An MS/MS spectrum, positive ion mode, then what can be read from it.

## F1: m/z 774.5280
85.9033,2
95.0861,3
184.0522,4
184.0732,100 <C5H15NO4P+>
185.0769,4
232.8067,2
615.4949,6
693.5170,2
-> Tentative composition C41H77NO10P+. (p = 0.66). tR 307 s. Collision energy 30.

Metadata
Organism: Caenorhabditis elegans
Mass spectrometer: Thermo Orbitrap ID-X Tribrid
Genotype: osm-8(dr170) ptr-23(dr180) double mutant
Method: positive mode lipidomics, C18
Material: whole worms (day 1 adults)
Time: day 1 adult
Medium: NGM plates with OP50, 51 mM NaCl
Sample: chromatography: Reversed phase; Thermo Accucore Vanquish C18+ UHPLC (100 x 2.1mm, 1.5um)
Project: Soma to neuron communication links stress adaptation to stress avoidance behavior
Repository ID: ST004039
